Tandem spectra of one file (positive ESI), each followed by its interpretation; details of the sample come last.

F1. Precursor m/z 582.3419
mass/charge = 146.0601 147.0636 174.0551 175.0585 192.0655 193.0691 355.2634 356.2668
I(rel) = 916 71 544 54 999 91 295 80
label = [C9H8NO+] - [C10H8NO2+] - [C10H10NO3+] - [C24H35O2+] -
Best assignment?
Ion C34H48NO7+, likely [M+H]+ of C34H47NO7; structure open. Likely class: Steroids and steroid derivatives. A better scan would help confirm this. Confidence 0.91. Retention 301 s.
Ranked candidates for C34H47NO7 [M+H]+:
CC(CCC(=O)O)C1CCC2C3C(O)CC4CC(OC(=O)CC5C(=O)Nc6ccccc65)CCC4(C)C3CC(O)C12C (in silico) 0.15
other 0.85

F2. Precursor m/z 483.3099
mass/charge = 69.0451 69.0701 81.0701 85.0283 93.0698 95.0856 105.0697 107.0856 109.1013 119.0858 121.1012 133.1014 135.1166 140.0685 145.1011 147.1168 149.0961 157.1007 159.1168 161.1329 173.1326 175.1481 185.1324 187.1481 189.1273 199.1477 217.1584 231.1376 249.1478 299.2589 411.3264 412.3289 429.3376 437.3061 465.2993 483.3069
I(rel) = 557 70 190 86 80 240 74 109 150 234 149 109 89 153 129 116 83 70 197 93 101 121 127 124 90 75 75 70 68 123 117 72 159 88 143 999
label = - [C5H9+] [C6H9+] [C4H5O2+] [C7H9+] [C7H11+] [C8H9+] [C8H11+] [C8H13+] [C9H11+] - [C10H13+] [C10H15+] - [C11H13+] [C11H15+] [C10H13O+] [C12H13+] [C12H15+] [C12H17+] [C13H17+] [C13H19+] [C14H17+] [C14H19+] [C13H17O+] [C15H19+] [C15H21O+] [C15H19O2+] - [C18H35O3+] - - - - [C28H42NaO4+ loss of H2O] [precursor]
Identity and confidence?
Ion C28H44NaO5+, likely [M+Na]+ of C28H44O5; structure open. Confidence 0.75. Retention 292 s.

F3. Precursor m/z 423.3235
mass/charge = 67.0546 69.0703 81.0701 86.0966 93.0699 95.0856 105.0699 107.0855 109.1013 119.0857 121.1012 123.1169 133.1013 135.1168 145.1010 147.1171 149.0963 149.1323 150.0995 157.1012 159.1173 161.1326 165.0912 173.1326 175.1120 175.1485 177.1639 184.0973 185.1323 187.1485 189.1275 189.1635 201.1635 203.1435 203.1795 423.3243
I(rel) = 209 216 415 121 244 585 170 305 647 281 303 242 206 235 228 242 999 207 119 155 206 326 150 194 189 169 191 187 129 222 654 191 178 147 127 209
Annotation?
Low-mass fragments fit 173.1326 C13H17+, 161.1326 C12H17+, 159.1173 C12H15+, 157.1012 C12H13+, 149.1323 C11H17+, 147.1171 C11H15+, 145.1010 C11H13+, 135.1168 C10H15+, 133.1013 C10H13+, 123.1169 C9H15+, 119.0857 C9H11+, 109.1013 C8H13+, 107.0855 C8H11+, 105.0699 C8H9+, 95.0856 C7H11+, 93.0699 C7H9+, 86.0966 C5H12N+, 81.0701 C6H9+, 69.0703 C5H9+, 67.0546 C5H7+. Retention 306 s.

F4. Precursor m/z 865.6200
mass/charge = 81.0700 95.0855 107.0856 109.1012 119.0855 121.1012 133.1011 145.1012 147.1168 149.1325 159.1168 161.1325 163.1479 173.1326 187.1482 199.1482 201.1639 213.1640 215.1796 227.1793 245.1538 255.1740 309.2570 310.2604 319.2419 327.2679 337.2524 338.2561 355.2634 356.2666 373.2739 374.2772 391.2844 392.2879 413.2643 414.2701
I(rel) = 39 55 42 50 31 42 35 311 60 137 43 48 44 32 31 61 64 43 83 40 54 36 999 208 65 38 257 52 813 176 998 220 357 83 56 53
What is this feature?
Low-mass fragments fit 149.1325 C11H17+, 147.1168 C11H15+, 145.1012 C11H13+, 95.0855 C7H11+. Retention 285 s.

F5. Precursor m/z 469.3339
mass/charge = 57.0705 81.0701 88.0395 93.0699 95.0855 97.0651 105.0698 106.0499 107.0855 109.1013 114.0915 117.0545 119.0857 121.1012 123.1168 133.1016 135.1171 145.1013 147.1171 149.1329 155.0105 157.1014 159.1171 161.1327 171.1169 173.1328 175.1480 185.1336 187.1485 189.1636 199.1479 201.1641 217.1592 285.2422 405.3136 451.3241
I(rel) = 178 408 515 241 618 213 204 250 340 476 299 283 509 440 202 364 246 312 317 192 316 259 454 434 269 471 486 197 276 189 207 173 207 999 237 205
label = [C4H9+] [C6H9+] - [C7H9+] [C7H11+] [C6H9O+] [C8H9+] - [C8H11+] [C8H13+] - [C5H9O3+] [C9H11+] - [C9H15+] [C10H13+] [C10H15+] [C11H13+] [C11H15+] [C11H17+] - [C12H13+] [C12H15+] [C12H17+] [C13H15+] [C13H17+] [C13H19+] [C14H17+] [C14H19+] [C14H21+] [C15H19+] [C15H21+] [C15H21O+] [C17H33O3+] [C29H41O+ loss of CH2O2 + H2O] [C30H43O3+ loss of H2O]
Best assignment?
Tentative composition C30H45O4+. A better scan would help confirm this. Confidence 0.83. Retention 290 s.

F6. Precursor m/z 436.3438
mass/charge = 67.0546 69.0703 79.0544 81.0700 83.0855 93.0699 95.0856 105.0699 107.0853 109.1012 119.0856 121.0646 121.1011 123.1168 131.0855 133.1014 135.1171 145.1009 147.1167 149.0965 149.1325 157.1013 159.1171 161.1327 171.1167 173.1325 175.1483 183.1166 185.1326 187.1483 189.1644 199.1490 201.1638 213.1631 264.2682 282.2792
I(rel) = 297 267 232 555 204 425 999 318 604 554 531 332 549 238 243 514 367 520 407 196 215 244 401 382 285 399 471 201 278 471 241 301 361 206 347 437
label = [C5H7+] [C5H9+] [C6H7+] [C6H9+] [C6H11+] [C7H9+] [C7H11+] [C8H9+] [C8H11+] [C8H13+] [C9H11+] [C8H9O+] - [C9H15+] [C10H11+] [C10H13+] [C10H15+] [C11H13+] [C11H15+] [C10H13O+] [C11H17+] [C12H13+] [C12H15+] [C12H17+] [C13H15+] [C13H17+] [C13H19+] [C14H15+] [C14H17+] [C14H19+] [C14H21+] [C15H19+] [C15H21+] [C16H21+] [C18H34N+] [C18H36NO+]
Annotation?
Ion formula C26H46NO4+; adduct and structure open. A better scan would help confirm this. Confidence 0.98. Retention 300 s.

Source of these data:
Organism: Mus musculus
Acquired on: Q Exactive
Study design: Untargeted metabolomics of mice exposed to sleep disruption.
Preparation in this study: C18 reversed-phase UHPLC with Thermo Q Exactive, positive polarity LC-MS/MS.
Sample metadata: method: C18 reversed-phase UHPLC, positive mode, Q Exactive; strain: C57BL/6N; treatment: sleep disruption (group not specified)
Project: ONR MouseStudy
Keywords: Sleep disruption
